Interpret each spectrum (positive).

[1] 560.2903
{392.185  9.1 / 317.175  3.0 / 316.164  8.2 / 298.154  3.9 / 247.115  3.4 / 246.119  6.2 / 245.115  100.0 / 217.134  7.7 = C13H17N2O+ / 169.098  33.7 = C8H13N2O2+ / 141.102  12.2 = C7H13N2O+ / 120.082  6.1 = C8H10N+}
Assignment: Likely formula C24H41N5O10 ([M+H]+, ion C24H42N5O10+). This scan alone may not settle the call. Estimated probability 0.86. Eluted at 2.3 min.
Candidates for C24H41N5O10 [M+H]+, with the chance of each: CCC(C)C(NC(=O)C(CCC(=O)O)NC(=O)C(N)C(C)O)C(=O)N1CCCC1C(=O)NC(C(=O)O)C(C)O (in silico) 10%; CC(C)CC(NC(=O)C(CCC(=O)O)NC(=O)C(N)C(C)O)C(=O)N1CCCC1C(=O)NC(C(=O)O)C(C)O (in silico) 6%; other 84%

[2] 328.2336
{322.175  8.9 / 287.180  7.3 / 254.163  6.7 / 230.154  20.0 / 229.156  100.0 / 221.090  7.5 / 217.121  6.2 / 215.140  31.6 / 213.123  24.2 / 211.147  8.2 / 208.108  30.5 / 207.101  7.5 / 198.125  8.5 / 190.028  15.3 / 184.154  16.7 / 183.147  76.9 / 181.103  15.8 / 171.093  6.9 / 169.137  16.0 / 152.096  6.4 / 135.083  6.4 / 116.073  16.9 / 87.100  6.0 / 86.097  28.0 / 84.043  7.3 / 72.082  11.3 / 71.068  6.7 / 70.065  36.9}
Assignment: Ion formula probably C14H34NO7+. This spectrum alone may not be enough to confirm it. Some main peaks are unassigned, so the spectrum may be mixed. Eluted at 2.2 min.

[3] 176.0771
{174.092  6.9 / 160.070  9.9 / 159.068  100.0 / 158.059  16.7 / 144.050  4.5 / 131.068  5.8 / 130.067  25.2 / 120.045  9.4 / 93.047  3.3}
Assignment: Reads as calcium adduct ion (CaC9H14N+). Estimated probability 0.69. Eluted at 2.3 min.

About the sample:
Source: Pseudomonas aeruginosa
MS platform: microTOF LC
Genotype: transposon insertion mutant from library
Strain: PA14
Extract: ethyl acetate/methanol
Project: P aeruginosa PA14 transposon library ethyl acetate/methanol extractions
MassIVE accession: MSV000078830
